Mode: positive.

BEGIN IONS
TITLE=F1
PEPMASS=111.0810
55.0188 15 C3H3O+ (loss of C4H8)
55.0552 59 C4H7+ (loss of C3H4O)
56.9658 36
67.0551 17 C5H7+ (loss of C2H4O)
69.0708 57 C5H9+ (loss of C2H2O)
70.0134 9
75.0104 28
79.0186 28
83.0499 48 C5H7O+ (loss of C2H4)
84.0157 64
88.0049 27
88.0239 9
91.0548 21
93.0210 18
93.0705 41 C7H9+ (loss of H2O)
95.0498 9 C6H7O+ (loss of CH4)
97.0102 12
111.0809 100 C7H11O+ precursor
END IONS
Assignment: Ion C7H11O+, likely [M+H]+ of C7H10O; structure open. (p = 0.80). Retention 396 s.

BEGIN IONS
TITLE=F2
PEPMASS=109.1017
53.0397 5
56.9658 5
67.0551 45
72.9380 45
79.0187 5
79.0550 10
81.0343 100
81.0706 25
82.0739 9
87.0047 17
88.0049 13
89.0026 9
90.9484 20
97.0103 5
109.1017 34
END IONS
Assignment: Ion formula probably C8H13+. This spectrum alone may not be enough to confirm it. Retention 396 s.

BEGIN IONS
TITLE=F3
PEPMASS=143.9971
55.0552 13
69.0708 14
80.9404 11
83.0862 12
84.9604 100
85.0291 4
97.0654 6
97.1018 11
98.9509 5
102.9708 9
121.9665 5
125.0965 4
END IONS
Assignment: No confident match or formula. Retention 396 s.

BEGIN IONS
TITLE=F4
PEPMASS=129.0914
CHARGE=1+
55.0189 7 C3H3O+ (loss of C4H10O)
55.0552 56 C4H7+ (loss of C3H6O2)
55.9353 8
59.0501 14 C3H7O+ (loss of C4H6O)
69.0344 5 C4H5O+ (loss of C3H8O)
69.0708 100 C5H9+ (loss of C2H4O2)
71.0500 20 C4H7O+ (loss of C3H6O)
73.0656 7 C4H9O+ (loss of C3H4O)
83.0499 25 C5H7O+ (loss of C2H6O)
83.0863 81 C6H11+ (loss of CH2O2)
84.0451 18
87.0448 5 C4H7O2+ (loss of C3H6)
93.0705 7 C7H9+ (loss of 2 H2O)
101.0603 10 C5H9O2+ (loss of C2H4)
111.0446 35
111.0810 31 C7H11O+ (loss of H2O)
111.1176 6
129.0915 17 C7H13O2+ precursor
END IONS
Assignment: Ion C7H13O2+, likely [M+H]+ of C7H12O2; structure open. (p = 0.90). Retention 397 s.

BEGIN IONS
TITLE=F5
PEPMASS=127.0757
55.0553 9 C4H7+ (loss of C3H4O2)
57.0345 25 C3H5O+ (loss of C4H6O)
57.0709 19 C4H9+ (loss of C3H2O2)
67.0551 42 C5H7+ (loss of C2H4O2)
69.0708 20 C5H9+ (loss of C2H2O2)
71.0500 27 C4H7O+ (loss of C3H4O)
79.0551 20 C6H7+ (loss of CH4O2)
81.0343 17 C5H5O+ (loss of C2H6O)
81.0707 100 C6H9+ (loss of CH2O2)
83.0499 16 C5H7O+ (loss of C2H4O)
85.0656 41 C5H9O+ (loss of C2H2O)
90.9411 14
99.0811 11 C6H11O+ (loss of CO)
108.9516 12
109.0290 23
109.0654 39 C7H9O+ (loss of H2O)
109.1018 90
127.0757 25 C7H11O2+ precursor
END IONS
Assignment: Ion C7H11O2+, likely [M+H]+ of C7H10O2; structure open. (p = 0.89). Retention 398 s.

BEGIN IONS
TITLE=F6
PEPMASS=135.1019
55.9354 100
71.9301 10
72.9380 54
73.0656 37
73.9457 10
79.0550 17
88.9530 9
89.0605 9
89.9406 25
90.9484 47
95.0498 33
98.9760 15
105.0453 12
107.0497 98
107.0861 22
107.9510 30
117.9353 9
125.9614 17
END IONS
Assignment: Ion C6H15O3+, likely [M+H]+ of C6H14O3; structure open. Some main peaks are unassigned, so the spectrum may be mixed. Retention 398 s.

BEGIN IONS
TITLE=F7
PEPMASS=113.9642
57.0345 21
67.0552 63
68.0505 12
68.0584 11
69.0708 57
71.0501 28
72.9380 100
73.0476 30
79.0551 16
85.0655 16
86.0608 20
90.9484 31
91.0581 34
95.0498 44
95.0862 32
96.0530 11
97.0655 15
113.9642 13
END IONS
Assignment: Reads as iron adduct ion (FeC2H4NO+). This scan alone may not settle the call. (p = 0.95). Retention 398 s.

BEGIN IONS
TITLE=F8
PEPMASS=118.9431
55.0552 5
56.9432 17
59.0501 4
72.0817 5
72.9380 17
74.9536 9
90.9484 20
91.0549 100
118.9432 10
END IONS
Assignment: Reads as iron adduct ion (FeCH3O3+). (p = 0.97). Retention 399 s.

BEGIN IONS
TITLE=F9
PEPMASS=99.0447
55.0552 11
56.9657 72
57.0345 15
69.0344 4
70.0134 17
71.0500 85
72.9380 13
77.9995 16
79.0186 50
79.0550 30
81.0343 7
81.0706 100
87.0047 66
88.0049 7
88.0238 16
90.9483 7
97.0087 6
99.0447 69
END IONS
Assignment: Ion formula probably C5H7O2+. Some main peaks are unassigned, so the spectrum may be mixed. Retention 399 s.

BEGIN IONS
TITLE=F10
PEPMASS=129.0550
55.0188 8 C3H3O+ (loss of C3H6O2)
55.0552 56 C4H7+ (loss of C2H2O3)
55.9354 9
57.0709 6 C4H9+ (loss of C2O3)
59.0501 14 C3H7O+ (loss of C3H2O2)
67.0551 5 C5H7+ (loss of CH2O3)
69.0708 100
71.0500 23 C4H7O+ (loss of C2H2O2)
73.0656 8 C4H9O+ (loss of C2O2)
83.0499 25 C5H7O+ (loss of CH2O2)
83.0863 86
84.0451 14
93.0705 8
101.0605 7 C5H9O2+ (loss of CO)
111.0446 38 C6H7O2+ (loss of H2O)
111.0809 31
111.1170 5
129.0551 6 C6H9O3+ precursor
END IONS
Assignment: Ion C6H9O3+, likely [M+H]+ of C6H8O3; structure open. (p = 0.82). Retention 399 s.

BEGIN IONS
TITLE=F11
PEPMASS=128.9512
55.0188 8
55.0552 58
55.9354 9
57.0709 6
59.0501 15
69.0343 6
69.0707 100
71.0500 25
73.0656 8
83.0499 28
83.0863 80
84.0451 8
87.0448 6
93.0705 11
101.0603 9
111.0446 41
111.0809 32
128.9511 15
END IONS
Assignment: Ion formula probably C2H3Cl2O2+. This spectrum alone may not be enough to confirm it. Some main peaks are unassigned, so the spectrum may be mixed. Retention 400 s.

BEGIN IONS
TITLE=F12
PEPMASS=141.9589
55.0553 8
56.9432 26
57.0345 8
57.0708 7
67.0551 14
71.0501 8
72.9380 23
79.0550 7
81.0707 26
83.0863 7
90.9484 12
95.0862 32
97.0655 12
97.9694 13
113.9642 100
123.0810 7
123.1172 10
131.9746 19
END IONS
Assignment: Reads as iron adduct ion (FeC3H4NO2+). (p = 0.97). Retention 400 s.

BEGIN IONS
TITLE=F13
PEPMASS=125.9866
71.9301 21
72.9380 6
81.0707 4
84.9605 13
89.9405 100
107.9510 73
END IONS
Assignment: Likely inorganic or metal-containing ion. (p = 0.80). Retention 400 s.

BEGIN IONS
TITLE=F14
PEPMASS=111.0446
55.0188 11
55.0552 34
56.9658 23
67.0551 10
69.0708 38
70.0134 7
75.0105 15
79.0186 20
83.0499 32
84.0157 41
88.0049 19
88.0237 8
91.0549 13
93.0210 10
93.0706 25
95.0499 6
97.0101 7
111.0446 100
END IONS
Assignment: Ion formula probably C6H7O2+. This scan alone may not settle the call. Retention 401 s.

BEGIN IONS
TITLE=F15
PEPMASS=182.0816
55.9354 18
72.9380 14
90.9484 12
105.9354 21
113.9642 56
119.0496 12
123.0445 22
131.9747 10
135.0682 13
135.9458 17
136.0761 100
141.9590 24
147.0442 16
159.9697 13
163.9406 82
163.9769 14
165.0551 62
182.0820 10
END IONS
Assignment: Likely Tyrosine, NC(Cc1ccc(O)cc1)C(=O)O (C9H11NO3, [M+H]+). Some main peaks are unassigned, so the spectrum may be mixed. Retention 401 s.

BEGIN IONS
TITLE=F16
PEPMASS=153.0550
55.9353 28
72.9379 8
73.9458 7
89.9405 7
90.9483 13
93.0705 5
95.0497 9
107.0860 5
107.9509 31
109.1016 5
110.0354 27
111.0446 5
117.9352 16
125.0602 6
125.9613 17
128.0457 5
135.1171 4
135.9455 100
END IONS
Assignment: Ion formula C8H9O3+; adduct and structure open. Another ion of the same compound would help confirm this. Some main peaks are unassigned, so the spectrum may be mixed. Retention 401 s.

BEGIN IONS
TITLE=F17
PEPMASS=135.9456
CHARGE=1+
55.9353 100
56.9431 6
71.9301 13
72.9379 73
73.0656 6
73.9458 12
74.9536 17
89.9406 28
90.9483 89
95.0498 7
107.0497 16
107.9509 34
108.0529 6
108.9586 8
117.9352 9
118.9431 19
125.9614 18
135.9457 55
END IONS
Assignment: Likely inorganic or metal-containing ion. (p = 0.80). Retention 401 s.

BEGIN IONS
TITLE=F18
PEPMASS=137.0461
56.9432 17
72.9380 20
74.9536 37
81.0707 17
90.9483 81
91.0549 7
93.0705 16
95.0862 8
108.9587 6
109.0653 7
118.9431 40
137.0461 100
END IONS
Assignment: Ion formula probably C5H5N4O+. Some main peaks are unassigned, so the spectrum may be mixed. Retention 402 s.

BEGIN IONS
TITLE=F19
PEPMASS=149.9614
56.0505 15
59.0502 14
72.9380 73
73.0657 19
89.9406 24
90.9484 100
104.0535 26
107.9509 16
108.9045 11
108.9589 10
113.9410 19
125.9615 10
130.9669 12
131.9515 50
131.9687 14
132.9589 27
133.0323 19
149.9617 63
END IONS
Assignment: Likely inorganic or metal-containing ion. (p = 0.80). Retention 402 s.

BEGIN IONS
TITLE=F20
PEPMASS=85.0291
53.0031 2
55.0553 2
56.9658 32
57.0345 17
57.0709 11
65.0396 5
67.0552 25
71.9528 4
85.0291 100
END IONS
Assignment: Precursor loses CO to 57.0345. Small ions: 57.0345 C3H5O+. Retention 403 s.

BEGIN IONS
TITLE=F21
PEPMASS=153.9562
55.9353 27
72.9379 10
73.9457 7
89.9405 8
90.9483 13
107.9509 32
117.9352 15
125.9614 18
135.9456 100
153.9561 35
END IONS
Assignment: Likely inorganic or metal-containing ion. (p = 0.80). Retention 404 s.

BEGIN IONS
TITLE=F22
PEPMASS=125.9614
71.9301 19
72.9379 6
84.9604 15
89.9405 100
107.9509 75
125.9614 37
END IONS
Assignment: Likely inorganic or metal-containing ion. (p = 0.80). Retention 404 s.

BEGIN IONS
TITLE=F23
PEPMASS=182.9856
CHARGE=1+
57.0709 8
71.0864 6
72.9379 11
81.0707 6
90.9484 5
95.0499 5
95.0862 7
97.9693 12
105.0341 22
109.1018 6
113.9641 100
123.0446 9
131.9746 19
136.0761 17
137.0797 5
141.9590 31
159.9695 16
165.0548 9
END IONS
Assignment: Reads as iron adduct ion (FeC5H7N2O2+). (p = 0.77). Retention 404 s.

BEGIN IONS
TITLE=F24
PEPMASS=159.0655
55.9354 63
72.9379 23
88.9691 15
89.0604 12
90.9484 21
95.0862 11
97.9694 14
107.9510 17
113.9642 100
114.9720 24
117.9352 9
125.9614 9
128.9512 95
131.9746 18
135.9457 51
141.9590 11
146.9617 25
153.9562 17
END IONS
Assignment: Ion C7H11O4+, likely [M+H]+ of C7H10O4; structure open. Some main peaks are unassigned, so the spectrum may be mixed. Retention 404 s.

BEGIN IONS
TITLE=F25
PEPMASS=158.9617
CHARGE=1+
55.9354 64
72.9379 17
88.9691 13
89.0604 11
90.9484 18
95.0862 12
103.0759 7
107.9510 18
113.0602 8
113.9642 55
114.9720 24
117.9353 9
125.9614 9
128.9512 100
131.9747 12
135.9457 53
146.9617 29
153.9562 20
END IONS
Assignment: Likely inorganic or metal-containing ion. (p = 0.80). Retention 405 s.

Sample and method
Sample origin: Mus musculus
Mass spectrometer: Q-Exactive
Study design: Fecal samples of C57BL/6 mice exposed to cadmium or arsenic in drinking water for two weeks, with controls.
Strain: C57BL/6
Method: nanoLC Q-Exactive positive DDA
Medium: drinking water
Material: feces
Time: 2 weeks exposure
Project: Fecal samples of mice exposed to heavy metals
